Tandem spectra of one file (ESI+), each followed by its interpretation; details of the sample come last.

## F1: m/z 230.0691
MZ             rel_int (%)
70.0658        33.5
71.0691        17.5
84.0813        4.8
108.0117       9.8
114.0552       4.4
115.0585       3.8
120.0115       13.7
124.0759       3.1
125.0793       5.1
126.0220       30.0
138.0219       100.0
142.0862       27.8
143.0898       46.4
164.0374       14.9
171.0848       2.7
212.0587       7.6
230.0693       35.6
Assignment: Tentatively TES, O=S(=O)(O)CCNC(CO)(CO)CO (C6H15NO6S, [M+H]+). Likely class: Organic sulfonic acids and derivatives. Elutes at 1.6 min.
Assigned peaks: 230.0693 C6H16NO6S+ precursor | 212.0587 C6H14NO5S+ loss of H2O | 164.0374 C5H10NO3S+ loss of CH6O3 | 138.0219 C3H8NO3S+ loss of C3H8O3 | 126.0220 C2H8NO3S+ | 120.0115 C3H6NO2S+ | 114.0552 C5H8NO2+ | 108.0117 C2H6NO2S+ | 84.0813 C5H10N+ | 70.0658 C4H8N+
Possible structures for C6H15NO6S [M+H]+ (probability): TES, O=S(=O)(O)CCNC(CO)(CO)CO (52%) | none of these (48%)

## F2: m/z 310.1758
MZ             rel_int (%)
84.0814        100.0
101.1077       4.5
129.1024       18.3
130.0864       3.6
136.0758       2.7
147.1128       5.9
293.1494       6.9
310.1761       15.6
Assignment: Tentatively H-Lys-Tyr-OH, NCCCCC(N)C(=O)NC(Cc1ccc(O)cc1)C(=O)O or a related isomer (C15H23N3O4, [M+H]+). Likely class: Carboxylic acids and derivatives. Elutes at 1.7 min.
Assigned peaks: 310.1761 C15H24N3O4+ precursor | 293.1494 C15H21N2O4+ loss of NH3 | 147.1128 C6H15N2O2+ | 129.1024 C6H13N2O+ | 101.1077 C5H13N2+ | 84.0814 C5H10N+
Possible structures for C15H23N3O4 [M+H]+ (probability): H-Lys-Tyr-OH, NCCCCC(N)C(=O)NC(Cc1ccc(O)cc1)C(=O)O (58%) | tyrosyllysine, NCCCCC(NC(=O)C(N)Cc1ccc(O)cc1)C(=O)O (7%) | none of these (35%)

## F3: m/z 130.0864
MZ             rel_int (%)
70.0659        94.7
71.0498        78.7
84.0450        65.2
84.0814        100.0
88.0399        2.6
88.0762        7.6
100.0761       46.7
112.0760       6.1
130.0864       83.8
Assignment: Tentatively 4-Acetamidobutanal, CC(=O)NCCCC=O (C6H11NO2, [M+H]+). Elutes at 1.8 min.
Assigned peaks: 130.0864 C6H12NO2+ precursor | 112.0760 C6H10NO+ loss of H2O | 100.0761 C5H10NO+ loss of CH2O | 88.0762 C4H10NO+ loss of C2H2O | 84.0814 C5H10N+ loss of CH2O2 | 84.0450 C4H6NO+ loss of C2H6O | 71.0498 C4H7O+ loss of C2H5NO | 70.0659 C4H8N+ loss of C2H4O2
Possible structures for C6H11NO2 [M+H]+ (probability): 4-Acetamidobutanal, CC(=O)NCCCC=O (52%) | none of these (48%)

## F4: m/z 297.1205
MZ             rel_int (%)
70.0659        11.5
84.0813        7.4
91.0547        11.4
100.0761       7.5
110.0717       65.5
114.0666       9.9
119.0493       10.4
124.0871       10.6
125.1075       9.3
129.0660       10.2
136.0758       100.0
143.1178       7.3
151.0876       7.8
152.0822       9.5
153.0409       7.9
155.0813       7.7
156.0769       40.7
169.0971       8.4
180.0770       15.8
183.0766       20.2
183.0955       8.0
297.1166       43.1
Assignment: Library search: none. No formula scored well. Small ions: 156.0769 C6H10N3O2+, 152.0822 C7H10N3O+, 143.1178 C7H15N2O+, 136.0758 C8H10NO+, 129.0660 C5H9N2O2+, 125.1075 C7H13N2+, 124.0871 C6H10N3+, 114.0666 C4H8N3O+, 110.0717 C5H8N3+, 100.0761 C5H10NO+, 91.0547 C7H7+, 84.0813 C5H10N+, 70.0659 C4H8N+. Often a marker: 136.0758 (tyrosine immonium), 110.0717 (histidine immonium); isomers are possible. Elutes at 1.8 min.

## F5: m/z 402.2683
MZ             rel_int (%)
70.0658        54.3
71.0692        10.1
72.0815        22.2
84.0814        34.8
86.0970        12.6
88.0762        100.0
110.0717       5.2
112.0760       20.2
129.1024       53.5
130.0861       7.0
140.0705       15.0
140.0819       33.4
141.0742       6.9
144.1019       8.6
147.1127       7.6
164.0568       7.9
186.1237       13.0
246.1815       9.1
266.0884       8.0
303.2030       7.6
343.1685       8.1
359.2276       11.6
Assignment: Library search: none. No formula scored well. Small ions: 164.0568 C6H6N5O+, 147.1127 C6H15N2O2+, 144.1019 C7H14NO2+, 140.0819 C6H10N3O+, 140.0705 C7H10NO2+, 129.1024 C6H13N2O+, 112.0760 C6H10NO+, 110.0717 C5H8N3+, 88.0762 C4H10NO+, 86.0970 C5H12N+, 84.0814 C5H10N+, 72.0815 C4H10N+, 70.0658 C4H8N+. Often a marker: 84.0814 (lysine or pipecolate immonium), 70.0658 (proline immonium); isomers are possible. Elutes at 1.8 min.

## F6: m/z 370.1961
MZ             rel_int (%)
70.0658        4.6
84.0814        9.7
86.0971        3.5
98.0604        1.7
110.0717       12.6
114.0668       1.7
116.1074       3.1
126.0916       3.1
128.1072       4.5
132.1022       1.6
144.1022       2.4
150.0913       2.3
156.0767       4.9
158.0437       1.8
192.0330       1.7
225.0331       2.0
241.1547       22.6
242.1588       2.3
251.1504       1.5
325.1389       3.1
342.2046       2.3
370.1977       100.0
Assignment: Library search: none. No formula scored well. Mass differences fit C2H7N to 325.1389, C5H7NO3 to 241.1547. Small ions: 156.0767 C6H10N3O2+, 150.0913 C9H12NO+, 144.1022 C7H14NO2+, 132.1022 C6H14NO2+, 128.1072 C7H14NO+, 126.0916 C7H12NO+, 116.1074 C6H14NO+, 114.0668 C4H8N3O+, 110.0717 C5H8N3+, 98.0604 C5H8NO+, 86.0971 C5H12N+, 84.0814 C5H10N+, 70.0658 C4H8N+. Often a marker: 110.0717 (histidine immonium), 86.0971 (leucine or isoleucine immonium), 84.0814 (lysine or pipecolate immonium); isomers are possible. Elutes at 1.8 min.

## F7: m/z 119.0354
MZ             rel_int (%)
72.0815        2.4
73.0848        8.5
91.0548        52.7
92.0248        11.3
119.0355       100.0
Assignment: Ion formula probably C5H3N4+. This ion alone may not settle the call. Elutes at 1.9 min.

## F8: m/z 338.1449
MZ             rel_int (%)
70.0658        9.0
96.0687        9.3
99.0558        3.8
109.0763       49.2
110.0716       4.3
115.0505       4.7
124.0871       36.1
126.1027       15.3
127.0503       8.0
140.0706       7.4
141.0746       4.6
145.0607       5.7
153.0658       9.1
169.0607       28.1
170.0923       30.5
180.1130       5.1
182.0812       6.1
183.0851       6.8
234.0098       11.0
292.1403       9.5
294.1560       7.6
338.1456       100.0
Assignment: C14H20N5O5+; most likely C14H19N5O5 as [M+H]+. No structure assigned. Elutes at 1.9 min.
Assigned peaks: 338.1456 C14H20N5O5+ precursor | 294.1560 C13H20N5O3+ loss of CO2 | 292.1403 C13H18N5O3+ loss of CH2O2 | 182.0812 C9H12NO3+ | 180.1130 C9H14N3O+ | 170.0923 C7H12N3O2+ | 169.0607 C7H9N2O3+ | 153.0658 C7H9N2O2+ | 145.0607 C5H9N2O3+ | 140.0706 C7H10NO2+ | 127.0503 C5H7N2O2+ | 126.1027 C6H12N3+ | 124.0871 C6H10N3+ | 115.0505 C4H7N2O2+ | 110.0716 C5H8N3+ | 109.0763 C6H9N2+ | 99.0558 C4H7N2O+ | 70.0658 C4H8N+

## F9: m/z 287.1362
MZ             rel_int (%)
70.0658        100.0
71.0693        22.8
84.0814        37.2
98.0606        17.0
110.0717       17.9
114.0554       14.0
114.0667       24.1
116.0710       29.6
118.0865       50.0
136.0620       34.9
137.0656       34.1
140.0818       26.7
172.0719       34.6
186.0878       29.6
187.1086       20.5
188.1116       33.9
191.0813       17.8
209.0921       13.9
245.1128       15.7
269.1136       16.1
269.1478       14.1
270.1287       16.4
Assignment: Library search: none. No formula scored well. Small ions: 172.0719 C6H10N3O3+, 140.0818 C6H10N3O+, 136.0620 C5H6N5+, 118.0865 C5H12NO2+, 116.0710 C5H10NO2+, 114.0667 C4H8N3O+, 114.0554 C5H8NO2+, 110.0717 C5H8N3+, 98.0606 C5H8NO+, 84.0814 C5H10N+, 70.0658 C4H8N+. Often a marker: 136.0620 (protonated adenine), 110.0717 (histidine immonium), 84.0814 (lysine or pipecolate immonium); isomers are possible. Elutes at 1.9 min.

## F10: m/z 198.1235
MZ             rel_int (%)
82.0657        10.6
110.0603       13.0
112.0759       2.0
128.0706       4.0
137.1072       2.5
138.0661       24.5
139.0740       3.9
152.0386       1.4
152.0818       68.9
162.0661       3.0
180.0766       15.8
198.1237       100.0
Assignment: C9H16N3O2+; most likely C9H15N3O2 as [M+H]+. No structure assigned. Elutes at 1.9 min.
Assigned peaks: 198.1237 C9H16N3O2+ precursor | 152.0818 C7H10N3O+ loss of C2H6O | 138.0661 C6H8N3O+ loss of C3H8O | 128.0706 C6H10NO2+ loss of C3H6N2 | 110.0603 C6H8NO+ loss of C3H8N2O | 82.0657 C5H8N+

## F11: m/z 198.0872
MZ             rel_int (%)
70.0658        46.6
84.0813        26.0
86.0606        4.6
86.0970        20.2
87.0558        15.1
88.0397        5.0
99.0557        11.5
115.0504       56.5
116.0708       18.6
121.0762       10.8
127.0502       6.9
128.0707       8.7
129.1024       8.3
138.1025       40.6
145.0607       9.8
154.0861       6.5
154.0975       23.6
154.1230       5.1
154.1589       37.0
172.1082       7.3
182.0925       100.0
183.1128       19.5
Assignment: C8H12N3O3+; most likely C8H11N3O3 as [M+H]+. No structure assigned. Elutes at 1.9 min.
Assigned peaks: 154.0975 C7H12N3O+ loss of CO2 | 145.0607 C5H9N2O3+ loss of C3H3N | 128.0707 C6H10NO2+ loss of C2H2N2O | 127.0502 C5H7N2O2+ loss of C3H5NO | 121.0762 C7H9N2+ loss of CH3NO3 | 116.0708 C5H10NO2+ loss of C3H2N2O | 115.0504 C4H7N2O2+ loss of C4H5NO | 99.0557 C4H7N2O+ loss of C4H5NO2 | 88.0397 C3H6NO2+ | 87.0558 C3H7N2O+ | 86.0970 C5H12N+ | 86.0606 C4H8NO+ | 84.0813 C5H10N+ | 70.0658 C4H8N+

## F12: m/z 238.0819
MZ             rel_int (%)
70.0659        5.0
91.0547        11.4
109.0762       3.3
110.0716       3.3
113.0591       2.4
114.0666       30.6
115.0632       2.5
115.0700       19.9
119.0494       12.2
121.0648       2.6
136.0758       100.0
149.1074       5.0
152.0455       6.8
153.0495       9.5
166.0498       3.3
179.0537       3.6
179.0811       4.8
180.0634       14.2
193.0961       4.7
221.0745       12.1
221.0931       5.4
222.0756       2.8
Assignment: Ion formula probably C10H12N3O4+. Elutes at 2.0 min.
Assigned peaks: 179.0811 C9H11N2O2+ loss of CHNO2 | 152.0455 C6H6N3O2+ loss of C4H6O2 | 136.0758 C8H10NO+ | 119.0494 C8H7O+ | 114.0666 C4H8N3O+ | 91.0547 C7H7+ | 70.0659 C4H8N+

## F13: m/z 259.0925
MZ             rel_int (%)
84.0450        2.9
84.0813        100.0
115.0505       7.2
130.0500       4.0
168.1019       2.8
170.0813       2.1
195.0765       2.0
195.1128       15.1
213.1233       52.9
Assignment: C10H15N2O6+; most likely C10H14N2O6 as [M+H]+. No structure assigned. Elutes at 2.0 min.
Assigned peaks: 130.0500 C5H8NO3+ | 115.0505 C4H7N2O2+ | 84.0813 C5H10N+

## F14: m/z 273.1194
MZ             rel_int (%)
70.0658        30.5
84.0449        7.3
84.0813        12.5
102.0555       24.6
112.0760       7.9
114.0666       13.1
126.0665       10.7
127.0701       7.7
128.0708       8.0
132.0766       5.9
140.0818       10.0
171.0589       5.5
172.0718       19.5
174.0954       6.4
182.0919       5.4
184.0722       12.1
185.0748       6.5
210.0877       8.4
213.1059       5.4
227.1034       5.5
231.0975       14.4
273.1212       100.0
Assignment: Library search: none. Formula candidates: C10H17N4O5+ (81% of fragment height). Small ions: 172.0718 C6H10N3O3+, 140.0818 C6H10N3O+, 128.0708 C6H10NO2+, 126.0665 C5H8N3O+, 114.0666 C4H8N3O+, 112.0760 C6H10NO+, 102.0555 C4H8NO2+, 84.0813 C5H10N+, 84.0449 C4H6NO+, 70.0658 C4H8N+. Often a marker: 84.0813 (lysine or pipecolate immonium), 84.0449 (glutamate or glutamine fragment), 70.0658 (proline immonium); isomers are possible. Elutes at 2.0 min.

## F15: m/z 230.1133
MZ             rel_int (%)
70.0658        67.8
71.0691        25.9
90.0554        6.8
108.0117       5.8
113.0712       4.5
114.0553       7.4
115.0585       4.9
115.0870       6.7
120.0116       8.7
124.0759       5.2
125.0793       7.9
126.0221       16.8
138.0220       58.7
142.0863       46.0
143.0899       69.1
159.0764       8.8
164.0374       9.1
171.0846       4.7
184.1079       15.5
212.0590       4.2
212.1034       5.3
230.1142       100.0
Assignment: Ion formula probably C9H16N3O4+. This ion alone may not settle the call. Elutes at 2.1 min.

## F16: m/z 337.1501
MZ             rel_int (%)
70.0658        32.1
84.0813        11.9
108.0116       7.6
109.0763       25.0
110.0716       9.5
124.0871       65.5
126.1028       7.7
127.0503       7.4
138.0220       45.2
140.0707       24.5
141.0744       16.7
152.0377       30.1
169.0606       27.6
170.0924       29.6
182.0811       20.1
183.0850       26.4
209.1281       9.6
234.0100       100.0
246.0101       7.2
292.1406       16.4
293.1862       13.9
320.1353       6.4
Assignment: C15H21N4O5+; most likely C15H20N4O5 as [M+H]+. No structure assigned. A better scan would help confirm this. Elutes at 2.2 min.
Assigned peaks: 209.1281 C11H17N2O2+ | 182.0811 C9H12NO3+ | 170.0924 C7H12N3O2+ | 169.0606 C7H9N2O3+ | 140.0707 C7H10NO2+ | 127.0503 C5H7N2O2+ | 126.1028 C6H12N3+ | 124.0871 C6H10N3+ | 110.0716 C5H8N3+ | 109.0763 C6H9N2+ | 84.0813 C5H10N+ | 70.0658 C4H8N+

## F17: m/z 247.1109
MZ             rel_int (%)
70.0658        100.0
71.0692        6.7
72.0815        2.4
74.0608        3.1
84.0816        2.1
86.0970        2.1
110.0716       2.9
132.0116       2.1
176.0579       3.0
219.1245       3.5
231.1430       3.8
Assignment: Tentatively Prolyl-Methionine, CSCCC(NC(=O)C1CCCN1)C(=O)O or a related isomer (C10H18N2O3S, [M+H]+). Likely class: Carboxylic acids and derivatives. Elutes at 2.2 min.
Assigned peaks: 70.0658 C4H8N+
Possible structures for C10H18N2O3S [M+H]+ (probability): Prolyl-Methionine, CSCCC(NC(=O)C1CCCN1)C(=O)O (63%) | none of these (37%)

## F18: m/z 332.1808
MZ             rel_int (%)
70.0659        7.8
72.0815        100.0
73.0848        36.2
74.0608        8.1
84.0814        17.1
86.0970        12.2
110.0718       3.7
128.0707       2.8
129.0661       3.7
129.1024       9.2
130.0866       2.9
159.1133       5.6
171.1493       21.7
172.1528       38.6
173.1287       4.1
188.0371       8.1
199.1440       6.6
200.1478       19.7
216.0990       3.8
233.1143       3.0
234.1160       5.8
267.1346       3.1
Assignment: C14H26N3O6+; most likely C14H25N3O6 as [M+H]+. No structure assigned. Elutes at 2.3 min.
Assigned peaks: 199.1440 C10H19N2O2+ | 173.1287 C8H17N2O2+ | 171.1493 C9H19N2O+ | 159.1133 C7H15N2O2+ | 129.1024 C6H13N2O+ | 86.0970 C5H12N+ | 84.0814 C5H10N+ | 74.0608 C3H8NO+ | 72.0815 C4H10N+ | 70.0659 C4H8N+
Possible structures for C14H25N3O6 [M+H]+ (probability): Val-Val-Asp, CC(C)C(N)C(=O)NC(C(=O)NC(CC(=O)O)C(=O)O)C(C)C (10%) | none of these (90%)

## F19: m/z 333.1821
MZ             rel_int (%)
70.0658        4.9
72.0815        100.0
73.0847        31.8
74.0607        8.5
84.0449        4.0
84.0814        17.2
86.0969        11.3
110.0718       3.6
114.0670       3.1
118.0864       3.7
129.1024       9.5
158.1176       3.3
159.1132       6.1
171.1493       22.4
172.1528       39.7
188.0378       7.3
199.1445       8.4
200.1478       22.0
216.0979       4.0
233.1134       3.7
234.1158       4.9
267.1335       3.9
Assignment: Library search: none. No formula scored well. Small ions: 171.1493 C9H19N2O+, 159.1132 C7H15N2O2+, 129.1024 C6H13N2O+, 86.0969 C5H12N+, 84.0814 C5H10N+, 74.0607 C3H8NO+, 72.0815 C4H10N+. Often a marker: 84.0814 (lysine or pipecolate immonium); isomers are possible. Elutes at 2.3 min.

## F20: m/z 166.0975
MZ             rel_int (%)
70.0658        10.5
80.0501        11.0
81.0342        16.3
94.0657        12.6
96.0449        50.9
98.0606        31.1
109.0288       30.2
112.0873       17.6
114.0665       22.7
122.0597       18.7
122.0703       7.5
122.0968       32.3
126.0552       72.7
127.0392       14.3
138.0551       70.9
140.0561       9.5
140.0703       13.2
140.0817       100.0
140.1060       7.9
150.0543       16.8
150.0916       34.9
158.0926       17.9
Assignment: Ion formula probably C8H12N3O+. Elutes at 2.3 min.

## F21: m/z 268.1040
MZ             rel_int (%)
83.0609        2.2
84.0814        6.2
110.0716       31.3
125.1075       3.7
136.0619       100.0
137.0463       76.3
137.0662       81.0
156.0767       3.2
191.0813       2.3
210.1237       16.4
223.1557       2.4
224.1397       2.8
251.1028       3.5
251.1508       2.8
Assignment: Likely Adenosine, Nc1ncnc2c1ncn2C1OC(CO)C(O)C1O (C10H13N5O4, [M+H]+). Likely class: Purine nucleosides. Elutes at 2.5 min.
Assigned peaks: 137.0463 C5H5N4O+ | 136.0619 C5H6N5+ protonated adenine | 110.0716 C5H8N3+ | 84.0814 C5H10N+
Possible structures for C10H13N5O4 [M+H]+ (probability): Adenosine, Nc1ncnc2c1ncn2C1OC(CO)C(O)C1O (86%) | none of these (14%)

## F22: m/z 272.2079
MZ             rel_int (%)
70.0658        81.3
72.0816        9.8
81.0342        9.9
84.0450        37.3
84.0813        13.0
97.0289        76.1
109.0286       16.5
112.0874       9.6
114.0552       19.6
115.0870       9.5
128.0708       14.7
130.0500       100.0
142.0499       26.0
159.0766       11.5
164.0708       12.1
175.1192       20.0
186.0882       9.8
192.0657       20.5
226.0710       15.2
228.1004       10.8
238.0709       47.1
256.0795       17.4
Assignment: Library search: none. No formula scored well. Small ions: 115.0870 C5H11N2O+, 112.0874 C5H10N3+, 70.0658 C4H8N+. Often a marker: 70.0658 (proline immonium); isomers are possible. Elutes at 2.5 min.

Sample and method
Acquired on: Q Exactive
Sample: extract: methanol; medium: SY; run type: medium control
Project: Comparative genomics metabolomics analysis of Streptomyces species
